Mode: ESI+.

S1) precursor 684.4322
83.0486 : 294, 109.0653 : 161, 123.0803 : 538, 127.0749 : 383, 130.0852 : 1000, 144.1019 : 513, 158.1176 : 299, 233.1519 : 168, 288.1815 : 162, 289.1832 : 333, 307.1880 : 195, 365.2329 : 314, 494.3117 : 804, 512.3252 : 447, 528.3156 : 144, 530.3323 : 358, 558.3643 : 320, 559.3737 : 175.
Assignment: Tentative composition C36H62NO11+. This scan alone may not settle the call. Confidence 0.83. Elutes at 4.3 min.
Peaks: m/z 558.3643 C29H52NO9+ | m/z 530.3323 C27H48NO9+ | m/z 528.3156 C27H46NO9+ | m/z 494.3117 C27H44NO7+ | m/z 365.2329 C21H33O5+ | m/z 158.1176 C8H16NO2+ | m/z 144.1019 C7H14NO2+ | m/z 130.0852 C6H12NO2+ | m/z 127.0749 C7H11O2+ | m/z 123.0803 C8H11O+ | m/z 109.0653 C7H9O+ | m/z 83.0486 C5H7O+

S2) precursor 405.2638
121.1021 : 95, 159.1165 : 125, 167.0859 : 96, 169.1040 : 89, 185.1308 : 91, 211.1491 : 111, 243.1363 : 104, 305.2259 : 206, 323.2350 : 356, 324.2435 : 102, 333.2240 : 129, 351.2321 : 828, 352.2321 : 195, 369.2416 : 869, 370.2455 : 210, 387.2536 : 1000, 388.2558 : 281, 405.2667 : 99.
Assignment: Ion C24H37O5+, likely [M+H]+ of C24H36O5; structure open. Confidence 0.95. Elutes at 4.3 min.
Peaks: m/z 405.2667 C24H37O5+ precursor | m/z 387.2536 C24H35O4+ (loss of H2O) | m/z 369.2416 C24H33O3+ (loss of 2 H2O) | m/z 351.2321 C24H31O2+ (loss of 3 H2O) | m/z 324.2435 C23H32O+• | m/z 323.2350 C23H31O+ (loss of CH6O4) | m/z 305.2259 C23H29+ | m/z 167.0859 C13H11+ | m/z 159.1165 C12H15+
Structure candidates for C24H36O5 [M+H]+, most likely first: 0.19 7beta-hydroxy-3,12-dioxo-5beta-cholan-24-oate, CC(CCC(=O)O)C1CCC2C3C(O)CC4CC(=O)CCC4(C)C3CC(=O)C12C | 0.05 3alpha-Hydroxy-1,7-dioxo-5beta-cholan-24-oic Acid, CC(CCC(=O)O)C1CCC2C3C(=O)CC4CC(O)CC(=O)C4(C)C3CCC12C | 0.05 6,7-diketolithocholic acid, CC(CCC(=O)O)C1CCC2C3C(=O)C(=O)C4CC(O)CCC4(C)C3CCC12C | 0.03 2beta,3beta-Dihydroxy-6-oxo-5alpha-chol-7-en-24-oic acid, CC(CCC(=O)O)C1CCC2C3=CC(=O)C4CC(O)C(O)CC4(C)C3CCC21C | 0.68 other

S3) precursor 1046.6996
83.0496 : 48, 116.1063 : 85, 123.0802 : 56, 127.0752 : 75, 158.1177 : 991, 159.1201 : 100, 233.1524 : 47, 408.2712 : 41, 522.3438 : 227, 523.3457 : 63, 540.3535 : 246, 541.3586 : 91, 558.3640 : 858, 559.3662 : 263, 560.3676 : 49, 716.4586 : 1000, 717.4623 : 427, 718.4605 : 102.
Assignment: By mass alone: 158.1177 C8H16NO2+, 127.0752 C7H11O2+, 123.0802 C8H11O+. Elutes at 4.3 min.

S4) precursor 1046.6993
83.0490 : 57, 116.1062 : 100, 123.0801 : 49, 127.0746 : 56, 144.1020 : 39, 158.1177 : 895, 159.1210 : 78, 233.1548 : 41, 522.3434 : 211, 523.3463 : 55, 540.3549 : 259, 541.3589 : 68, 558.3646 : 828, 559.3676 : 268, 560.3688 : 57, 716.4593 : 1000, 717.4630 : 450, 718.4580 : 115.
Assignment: By mass alone: 158.1177 C8H16NO2+, 83.0490 C5H7O+. Elutes at 4.4 min.

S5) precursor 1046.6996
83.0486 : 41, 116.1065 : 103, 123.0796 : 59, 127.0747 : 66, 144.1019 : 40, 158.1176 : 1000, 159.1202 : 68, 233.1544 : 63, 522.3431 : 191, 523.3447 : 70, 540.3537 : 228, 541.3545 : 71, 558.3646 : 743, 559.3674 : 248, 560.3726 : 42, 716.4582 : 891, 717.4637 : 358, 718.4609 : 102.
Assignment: By mass alone: 158.1176 C8H16NO2+, 116.1065 C6H14NO+. Elutes at 4.4 min.

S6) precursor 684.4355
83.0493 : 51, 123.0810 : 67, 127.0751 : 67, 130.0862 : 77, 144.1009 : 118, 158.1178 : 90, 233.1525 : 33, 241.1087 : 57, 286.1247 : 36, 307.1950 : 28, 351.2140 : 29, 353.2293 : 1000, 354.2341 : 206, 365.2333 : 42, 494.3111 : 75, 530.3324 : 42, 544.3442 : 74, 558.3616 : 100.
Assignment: By mass alone: 158.1178 C8H16NO2+, 130.0862 C6H12NO2+, 127.0751 C7H11O2+, 83.0493 C5H7O+. Elutes at 4.4 min.

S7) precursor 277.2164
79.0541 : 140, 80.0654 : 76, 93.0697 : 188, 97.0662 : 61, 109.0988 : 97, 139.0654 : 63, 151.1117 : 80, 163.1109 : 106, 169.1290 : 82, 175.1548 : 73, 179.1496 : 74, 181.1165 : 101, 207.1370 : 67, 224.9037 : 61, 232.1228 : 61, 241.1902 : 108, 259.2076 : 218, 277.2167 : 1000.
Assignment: The ion is C18H29O2+. Elutes at 4.4 min.

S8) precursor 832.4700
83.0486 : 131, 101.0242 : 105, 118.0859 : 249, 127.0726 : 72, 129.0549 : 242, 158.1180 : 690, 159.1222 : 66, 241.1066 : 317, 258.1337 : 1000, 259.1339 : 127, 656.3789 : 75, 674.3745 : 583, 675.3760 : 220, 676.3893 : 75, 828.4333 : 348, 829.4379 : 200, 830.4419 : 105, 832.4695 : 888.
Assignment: By mass alone: 129.0549 C6H9O3+, 118.0859 C5H12NO2+. Elutes at 4.4 min.

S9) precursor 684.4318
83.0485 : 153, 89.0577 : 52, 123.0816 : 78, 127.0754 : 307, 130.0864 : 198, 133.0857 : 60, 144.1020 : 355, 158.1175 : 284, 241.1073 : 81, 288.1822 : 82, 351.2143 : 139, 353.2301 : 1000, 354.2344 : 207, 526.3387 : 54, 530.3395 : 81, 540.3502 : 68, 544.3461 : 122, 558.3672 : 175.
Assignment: Tentative composition C36H62NO11+. Class: Organooxygen compounds. This scan alone may not settle the call. Confidence 0.90. Elutes at 4.4 min.
Peaks: m/z 544.3461 C28H50NO9+ | m/z 540.3502 C29H50NO8+ | m/z 353.2301 C20H33O5+ | m/z 241.1073 C12H17O5+ | m/z 158.1175 C8H16NO2+ | m/z 144.1020 C7H14NO2+ | m/z 133.0857 C6H13O3+ | m/z 130.0864 C6H12NO2+ | m/z 127.0754 C7H11O2+ | m/z 83.0485 C5H7O+

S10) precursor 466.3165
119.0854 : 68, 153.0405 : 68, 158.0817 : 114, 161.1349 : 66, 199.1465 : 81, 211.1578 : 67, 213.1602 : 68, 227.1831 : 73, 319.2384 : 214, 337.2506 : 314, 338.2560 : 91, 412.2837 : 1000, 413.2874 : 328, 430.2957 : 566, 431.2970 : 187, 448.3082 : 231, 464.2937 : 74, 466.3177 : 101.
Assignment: Ion C26H44NO6+, likely [M+H]+ of C26H43NO6; structure open. This scan alone may not settle the call. Confidence 0.71. Elutes at 4.4 min.
Peaks: m/z 466.3177 C26H44NO6+ precursor | m/z 430.2957 C26H40NO4+ (loss of 2 H2O) | m/z 412.2837 C26H38NO3+ (loss of 3 H2O) | m/z 337.2506 C24H33O+ | m/z 158.0817 C7H12NO3+ | m/z 119.0854 C9H11+

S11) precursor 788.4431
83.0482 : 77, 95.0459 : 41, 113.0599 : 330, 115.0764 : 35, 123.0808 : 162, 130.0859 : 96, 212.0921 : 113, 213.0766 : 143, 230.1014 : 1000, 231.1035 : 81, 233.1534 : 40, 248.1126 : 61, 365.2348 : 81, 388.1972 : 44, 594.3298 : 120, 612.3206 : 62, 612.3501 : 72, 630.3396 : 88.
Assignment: By mass alone: 130.0859 C6H12NO2+, 123.0808 C8H11O+, 113.0599 C6H9O2+. Elutes at 4.4 min.

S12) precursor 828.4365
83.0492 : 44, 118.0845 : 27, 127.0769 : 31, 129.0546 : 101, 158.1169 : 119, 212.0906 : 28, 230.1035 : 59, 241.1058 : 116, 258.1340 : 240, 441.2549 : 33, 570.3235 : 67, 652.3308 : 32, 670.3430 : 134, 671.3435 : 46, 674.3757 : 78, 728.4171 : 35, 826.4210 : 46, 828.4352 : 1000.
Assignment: By mass alone: 158.1169 C8H16NO2+, 129.0546 C6H9O3+, 83.0492 C5H7O+. Elutes at 4.4 min.

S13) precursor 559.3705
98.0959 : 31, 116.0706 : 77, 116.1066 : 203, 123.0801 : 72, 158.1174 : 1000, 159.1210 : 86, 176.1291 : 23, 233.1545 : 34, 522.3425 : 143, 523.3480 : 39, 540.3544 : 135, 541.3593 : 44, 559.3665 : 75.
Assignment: By mass alone: 158.1174 C8H16NO2+, 123.0801 C8H11O+, 116.1066 C6H14NO+, 116.0706 C5H10NO2+. Elutes at 4.4 min.

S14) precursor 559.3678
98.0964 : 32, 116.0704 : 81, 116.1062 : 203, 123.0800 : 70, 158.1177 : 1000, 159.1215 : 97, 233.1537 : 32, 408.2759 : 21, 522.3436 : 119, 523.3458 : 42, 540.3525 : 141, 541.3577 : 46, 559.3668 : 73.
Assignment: By mass alone: 158.1177 C8H16NO2+, 123.0800 C8H11O+, 116.0704 C5H10NO2+. Elutes at 4.4 min.

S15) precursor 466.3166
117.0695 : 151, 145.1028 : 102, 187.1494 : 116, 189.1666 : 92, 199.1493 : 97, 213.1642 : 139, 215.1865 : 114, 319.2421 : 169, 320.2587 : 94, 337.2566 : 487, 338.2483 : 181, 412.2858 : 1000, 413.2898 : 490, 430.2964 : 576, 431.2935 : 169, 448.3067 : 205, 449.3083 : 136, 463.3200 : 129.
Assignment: [M+H]+ of C26H43NO6; best candidate, uncertain: glycocholic acid, CC(CCC(=O)NCC(=O)O)C1CCC2C3C(O)CC4CC(O)CCC4(C)C3CC(O)C12C. Elutes at 4.4 min.

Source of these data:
Sample origin: Homo sapiens
Mass spectrometer: maXis impact HD
Study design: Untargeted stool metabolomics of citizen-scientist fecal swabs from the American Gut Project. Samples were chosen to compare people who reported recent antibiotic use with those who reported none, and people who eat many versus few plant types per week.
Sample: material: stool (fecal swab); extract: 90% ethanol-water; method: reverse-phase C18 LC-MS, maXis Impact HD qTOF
Dataset: American Gut Phase 1 - Metabolomics
Tags: human, stool, fecal, metabolome
